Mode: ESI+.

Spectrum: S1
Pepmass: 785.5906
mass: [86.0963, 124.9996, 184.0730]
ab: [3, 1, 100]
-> Likely the lipid PC 36:3 (C44H82NO8P, [M+H]+). What was isolated is the M+1 isotope of that ion. Estimated probability 0.72. Eluted at 18.7 min. CE 27.5.

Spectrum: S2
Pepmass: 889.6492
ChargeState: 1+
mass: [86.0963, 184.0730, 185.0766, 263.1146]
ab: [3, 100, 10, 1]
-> [M+H]+ of PC 44:7, C52H90NO8P. What was isolated is the M+1 isotope of that ion. Estimated probability 0.93. Eluted at 18.9 min. CE 27.5.

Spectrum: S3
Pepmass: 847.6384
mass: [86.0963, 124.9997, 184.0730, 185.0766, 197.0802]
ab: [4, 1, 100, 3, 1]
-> [M+H]+ of PC O-42:7, C50H88NO7P. What was isolated is the M+1 isotope of that ion. Estimated probability 0.92. Eluted at 18.9 min. CE 27.5.

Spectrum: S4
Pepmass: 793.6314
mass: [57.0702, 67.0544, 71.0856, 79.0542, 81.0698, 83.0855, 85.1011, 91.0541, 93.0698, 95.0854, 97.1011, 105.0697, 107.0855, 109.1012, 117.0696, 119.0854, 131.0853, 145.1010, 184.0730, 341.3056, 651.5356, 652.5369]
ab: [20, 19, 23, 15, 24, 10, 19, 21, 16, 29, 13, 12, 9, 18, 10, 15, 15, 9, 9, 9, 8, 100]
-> Small ions: 145.1010 C11H13+, 131.0853 C10H11+, 119.0854 C9H11+, 117.0696 C9H9+, 109.1012 C8H13+, 107.0855 C8H11+, 105.0697 C8H9+, 97.1011 C7H13+, 95.0854 C7H11+, 93.0698 C7H9+, 91.0541 C7H7+, 85.1011 C6H13+, 83.0855 C6H11+, 81.0698 C6H9+, 79.0542 C6H7+, 71.0856 C5H11+, 67.0544 C5H7+, 57.0702 C4H9+. Commonly read as 91.0541 (benzyl or tropylium), though other structures fit. The spectrum may be mixed. Eluted at 18.7 min. CE 27.5.

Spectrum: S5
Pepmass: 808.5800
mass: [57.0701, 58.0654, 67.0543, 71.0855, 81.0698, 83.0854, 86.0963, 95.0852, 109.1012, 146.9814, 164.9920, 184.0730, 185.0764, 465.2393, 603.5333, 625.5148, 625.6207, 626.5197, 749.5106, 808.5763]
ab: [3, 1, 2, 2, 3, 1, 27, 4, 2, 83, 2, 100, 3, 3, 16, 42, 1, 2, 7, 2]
ion: [null, null, null, null, null, null, "C5H12N+", null, null, "C2H5NaO4P+", null, null, null, null, null, null, null, null, "C41H75NaO8P+ (C3H9N lost)", "C44H84NNaO8P+ precursor"]
-> Tentative composition C44H84NNaO8P+. Class: Glycerophospholipids. Estimated probability 0.77. Eluted at 18.8 min. CE 27.5.

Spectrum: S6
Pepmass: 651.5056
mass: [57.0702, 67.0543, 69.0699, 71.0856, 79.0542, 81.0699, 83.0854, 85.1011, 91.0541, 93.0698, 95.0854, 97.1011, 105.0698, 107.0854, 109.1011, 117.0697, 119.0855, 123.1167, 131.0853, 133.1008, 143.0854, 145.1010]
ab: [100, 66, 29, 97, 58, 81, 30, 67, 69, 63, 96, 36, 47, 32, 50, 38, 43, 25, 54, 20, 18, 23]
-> Small ions: 145.1010 C11H13+, 143.0854 C11H11+, 133.1008 C10H13+, 131.0853 C10H11+, 123.1167 C9H15+, 119.0855 C9H11+, 117.0697 C9H9+, 109.1011 C8H13+, 107.0854 C8H11+, 105.0698 C8H9+, 97.1011 C7H13+, 95.0854 C7H11+, 93.0698 C7H9+, 91.0541 C7H7+, 85.1011 C6H13+, 83.0854 C6H11+, 81.0699 C6H9+, 79.0542 C6H7+, 71.0856 C5H11+, 69.0699 C5H9+, 67.0543 C5H7+, 57.0702 C4H9+. Commonly read as 91.0541 (benzyl or tropylium), though other structures fit. The spectrum may be mixed. Eluted at 18.7 min. CE 27.5.

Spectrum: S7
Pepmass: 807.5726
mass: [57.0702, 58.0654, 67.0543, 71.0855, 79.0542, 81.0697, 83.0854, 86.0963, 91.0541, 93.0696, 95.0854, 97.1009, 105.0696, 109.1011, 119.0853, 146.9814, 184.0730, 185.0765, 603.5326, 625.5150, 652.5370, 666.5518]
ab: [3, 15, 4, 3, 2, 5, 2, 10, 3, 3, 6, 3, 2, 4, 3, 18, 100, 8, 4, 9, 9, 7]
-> Ion formula C46H81NO8P+; adduct and structure open. Class: Glycerophospholipids. What was isolated is the M+1 isotope of that ion. Estimated probability 0.93. Eluted at 18.8 min. CE 27.5.

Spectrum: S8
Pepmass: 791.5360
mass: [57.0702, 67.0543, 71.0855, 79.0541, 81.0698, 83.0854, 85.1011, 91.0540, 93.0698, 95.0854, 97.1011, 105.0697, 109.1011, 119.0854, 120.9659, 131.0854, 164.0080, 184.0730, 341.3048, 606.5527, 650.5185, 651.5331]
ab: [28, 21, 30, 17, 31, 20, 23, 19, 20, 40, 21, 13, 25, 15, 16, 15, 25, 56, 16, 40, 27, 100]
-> Small ions: 131.0854 C10H11+, 119.0854 C9H11+, 109.1011 C8H13+, 105.0697 C8H9+, 97.1011 C7H13+, 95.0854 C7H11+, 93.0698 C7H9+, 91.0540 C7H7+, 85.1011 C6H13+, 83.0854 C6H11+, 81.0698 C6H9+, 79.0541 C6H7+, 71.0855 C5H11+, 67.0543 C5H7+, 57.0702 C4H9+. Commonly read as 91.0540 (benzyl or tropylium), though other structures fit. The spectrum may be mixed. Eluted at 18.9 min. CE 27.5.

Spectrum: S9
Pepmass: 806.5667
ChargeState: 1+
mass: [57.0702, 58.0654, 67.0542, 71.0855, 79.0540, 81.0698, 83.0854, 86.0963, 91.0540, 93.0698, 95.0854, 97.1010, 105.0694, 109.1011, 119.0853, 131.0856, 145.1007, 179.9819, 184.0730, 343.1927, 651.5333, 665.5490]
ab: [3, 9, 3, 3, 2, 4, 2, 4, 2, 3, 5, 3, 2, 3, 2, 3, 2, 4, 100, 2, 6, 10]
ion: [null, "C3H8N+", null, null, null, "C6H9+", null, null, null, null, "C7H11+", null, null, null, null, null, null, null, null, null, null, "C44H73O4+"]
-> Ion formula C46H81NO8P+; adduct and structure open. Class: Glycerophospholipids. This scan alone may not settle the call. Estimated probability 0.97. Eluted at 18.9 min. CE 27.5.

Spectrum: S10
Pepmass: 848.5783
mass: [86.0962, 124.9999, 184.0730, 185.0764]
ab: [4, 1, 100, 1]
ion: ["C5H12N+", null, null, null]
-> Likely the lipid PC 40:7;O (C48H82NO9P, [M+H]+). Estimated probability 0.90. The spectrum may be mixed. Eluted at 18.9 min. CE 27.5.

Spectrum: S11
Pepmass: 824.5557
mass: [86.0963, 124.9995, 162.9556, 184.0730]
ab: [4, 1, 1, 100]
ion: ["C5H12N+", null, null, null]
-> Likely the lipid PC 36:2 (C44H84NO8P, [M+K]+). This ion alone may not settle the call. Estimated probability 0.86. The spectrum may be mixed. Eluted at 18.8 min. CE 27.5.

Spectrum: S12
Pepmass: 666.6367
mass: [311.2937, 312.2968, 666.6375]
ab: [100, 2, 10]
ion: ["C20H39O2+", null, "C42H84NO4+ precursor"]
-> [M]+ of C42H84NO4; a weak lead is dimethylbis[2-(octadecanoyloxy)ethyl]azanium, CCCCCCCCCCCCCCCCCC(=O)OCC[N+](C)(C)CCOC(=O)CCCCCCCCCCCCCCCCC or something close to it. Class: Fatty Acyls. Estimated probability 0.51. Eluted at 18.8 min. CE 27.5.
Structure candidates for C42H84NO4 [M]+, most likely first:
51% dimethylbis[2-(octadecanoyloxy)ethyl]azanium, CCCCCCCCCCCCCCCCCC(=O)OCC[N+](C)(C)CCOC(=O)CCCCCCCCCCCCCCCCC
49% none of these

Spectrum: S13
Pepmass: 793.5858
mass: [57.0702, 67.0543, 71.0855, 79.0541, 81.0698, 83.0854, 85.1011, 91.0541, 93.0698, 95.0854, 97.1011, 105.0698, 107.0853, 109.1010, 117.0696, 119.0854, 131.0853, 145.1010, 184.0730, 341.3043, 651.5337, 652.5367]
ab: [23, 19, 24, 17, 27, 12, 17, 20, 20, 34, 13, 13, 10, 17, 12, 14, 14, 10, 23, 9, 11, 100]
ion: ["C4H9+", "C5H7+", "C5H11+", "C6H7+", "C6H9+", "C6H11+", "C6H13+", "C7H7+", "C7H9+", "C7H11+", "C7H13+", "C8H9+", "C8H11+", "C8H13+", "C9H9+", "C9H11+", "C10H11+", "C11H13+", null, "C21H41O3+", null, null]
-> Tentative composition C45H82N2O7P+. This ion alone may not settle the call. Estimated probability 0.77. The spectrum may be mixed. Eluted at 18.9 min. CE 27.5.

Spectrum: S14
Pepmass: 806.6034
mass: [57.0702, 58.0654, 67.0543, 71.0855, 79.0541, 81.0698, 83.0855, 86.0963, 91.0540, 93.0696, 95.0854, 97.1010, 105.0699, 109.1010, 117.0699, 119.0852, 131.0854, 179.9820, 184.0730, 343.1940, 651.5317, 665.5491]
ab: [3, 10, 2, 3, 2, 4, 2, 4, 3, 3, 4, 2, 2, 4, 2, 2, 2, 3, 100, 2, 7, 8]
ion: [null, "C3H8N+", null, null, null, null, null, "C5H12N+", null, null, "C7H11+", null, null, null, null, null, null, null, null, null, null, null]
-> Tentative composition C47H85NO7P+. The spectrum may be mixed. Eluted at 18.9 min. CE 27.5.

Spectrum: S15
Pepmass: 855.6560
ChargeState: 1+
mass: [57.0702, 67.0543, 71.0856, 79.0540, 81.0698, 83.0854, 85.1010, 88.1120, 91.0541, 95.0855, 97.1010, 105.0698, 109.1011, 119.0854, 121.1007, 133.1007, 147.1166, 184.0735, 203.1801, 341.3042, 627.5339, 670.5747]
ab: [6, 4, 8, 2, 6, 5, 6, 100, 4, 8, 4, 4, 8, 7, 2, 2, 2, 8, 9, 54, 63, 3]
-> Small ions: 119.0854 C9H11+, 109.1011 C8H13+, 95.0855 C7H11+, 88.1120 C5H14N+, 85.1010 C6H13+, 81.0698 C6H9+, 71.0856 C5H11+, 57.0702 C4H9+. Eluted at 18.9 min. CE 27.5.

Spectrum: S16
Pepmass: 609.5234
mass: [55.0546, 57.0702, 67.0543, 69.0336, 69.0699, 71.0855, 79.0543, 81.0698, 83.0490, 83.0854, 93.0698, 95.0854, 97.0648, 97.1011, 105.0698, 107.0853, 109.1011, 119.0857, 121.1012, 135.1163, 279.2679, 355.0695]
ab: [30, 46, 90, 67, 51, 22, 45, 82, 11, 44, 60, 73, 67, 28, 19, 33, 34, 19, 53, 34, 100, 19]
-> Candidate ion formulas, none certain: C41H69O3+ 0.88. The first would be C41H68O3 as [M+H]+. Under C41H69O3+: peaks explained: 279.2679 C19H35O+, 135.1163 C10H15+, 121.1012 C9H13+, 119.0857 C9H11+, 109.1011 C8H13+, 107.0853 C8H11+, 105.0698 C8H9+, 97.1011 C7H13+, 97.0648 C6H9O+, 95.0854 C7H11+, 93.0698 C7H9+, 83.0854 C6H11+, 83.0490 C5H7O+, 81.0698 C6H9+, 79.0543 C6H7+, 71.0855 C5H11+, 69.0699 C5H9+, 69.0336 C4H5O+, 67.0543 C5H7+, 57.0702 C4H9+, 55.0546 C4H7+. Eluted at 18.8 min. CE 27.5.

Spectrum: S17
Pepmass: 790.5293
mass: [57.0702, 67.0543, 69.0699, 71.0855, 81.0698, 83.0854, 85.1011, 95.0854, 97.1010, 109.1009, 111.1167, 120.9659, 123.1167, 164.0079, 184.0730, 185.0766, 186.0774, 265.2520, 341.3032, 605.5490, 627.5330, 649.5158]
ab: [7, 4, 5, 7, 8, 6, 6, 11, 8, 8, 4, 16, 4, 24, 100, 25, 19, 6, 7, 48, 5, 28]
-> Small ions: 109.1009 C8H13+, 97.1010 C7H13+, 95.0854 C7H11+, 85.1011 C6H13+, 83.0854 C6H11+, 81.0698 C6H9+, 71.0855 C5H11+, 69.0699 C5H9+, 57.0702 C4H9+. The spectrum may be mixed. Eluted at 18.9 min. CE 27.5.

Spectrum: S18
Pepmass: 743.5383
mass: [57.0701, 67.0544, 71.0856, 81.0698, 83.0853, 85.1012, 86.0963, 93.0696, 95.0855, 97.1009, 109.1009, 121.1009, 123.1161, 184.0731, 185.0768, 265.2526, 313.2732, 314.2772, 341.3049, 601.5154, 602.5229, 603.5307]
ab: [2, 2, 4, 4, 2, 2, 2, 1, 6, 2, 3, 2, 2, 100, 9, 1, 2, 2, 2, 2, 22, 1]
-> Ion formula C41H77NO8P+; adduct and structure open. Class: Glycerophospholipids. What was isolated is the M+1 isotope of that ion. Estimated probability 0.94. Eluted at 18.7 min. CE 27.5.

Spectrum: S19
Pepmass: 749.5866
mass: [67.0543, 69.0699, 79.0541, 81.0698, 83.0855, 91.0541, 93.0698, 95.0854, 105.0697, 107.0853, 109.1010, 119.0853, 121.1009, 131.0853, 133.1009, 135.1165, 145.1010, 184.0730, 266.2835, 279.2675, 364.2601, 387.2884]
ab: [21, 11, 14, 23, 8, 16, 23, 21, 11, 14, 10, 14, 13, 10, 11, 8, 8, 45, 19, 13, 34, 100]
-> A weak lead: PC 33:0, C41H82NO8P, [M+H]+. What was isolated is the M+1 isotope of that ion. Estimated probability 0.61. The spectrum may be mixed. Eluted at 18.9 min. CE 27.5.

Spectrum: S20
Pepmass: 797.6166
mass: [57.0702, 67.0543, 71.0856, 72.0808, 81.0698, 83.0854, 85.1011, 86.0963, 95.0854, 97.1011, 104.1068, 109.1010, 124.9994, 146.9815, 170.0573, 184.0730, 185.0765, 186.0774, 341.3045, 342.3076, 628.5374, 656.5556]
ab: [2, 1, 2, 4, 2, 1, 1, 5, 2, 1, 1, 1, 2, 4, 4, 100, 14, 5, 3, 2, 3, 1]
ion: [null, null, null, null, null, null, null, "C5H12N+", null, null, null, null, null, null, null, null, null, null, null, null, null, null]
-> Tentative composition C45H86N2O7P+. This ion alone may not settle the call. Estimated probability 0.70. Eluted at 18.8 min. CE 27.5.

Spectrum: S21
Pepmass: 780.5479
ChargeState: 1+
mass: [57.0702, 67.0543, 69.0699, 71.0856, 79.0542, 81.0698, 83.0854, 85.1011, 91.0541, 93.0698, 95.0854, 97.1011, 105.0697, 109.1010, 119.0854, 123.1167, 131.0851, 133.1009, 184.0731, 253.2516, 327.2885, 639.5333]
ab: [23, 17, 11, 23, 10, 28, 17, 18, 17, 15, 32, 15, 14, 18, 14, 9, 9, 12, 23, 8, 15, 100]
ion: ["C4H9+", "C5H7+", "C5H9+", "C5H11+", "C6H7+", "C6H9+", "C6H11+", "C6H13+", "C7H7+", "C7H9+", "C7H11+", "C7H13+", "C8H9+", "C8H13+", "C9H11+", "C9H15+", "C10H11+", "C10H13+", null, "C17H33O+", "C20H39O3+", null]
-> Tentative composition C42H80NNaO8P+. This ion alone may not settle the call. Estimated probability 0.60. Eluted at 18.8 min. CE 27.5.

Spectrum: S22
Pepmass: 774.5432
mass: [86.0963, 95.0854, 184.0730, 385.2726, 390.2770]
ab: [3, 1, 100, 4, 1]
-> Tentative composition C45H77NO7P+. Estimated probability 0.61. The spectrum may be mixed. Eluted at 18.8 min. CE 27.5.

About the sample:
Instrument: Thermo Q Exactive Orbitrap
Run type: pooled QC
Method: positive mode
Run details: treatment: Control Diet; material: Heart; chromatography: Reversed phase; Imtakt Cadenza CD-C18 (150 x 2.1mm, 3um); sample source: Heart
Dataset: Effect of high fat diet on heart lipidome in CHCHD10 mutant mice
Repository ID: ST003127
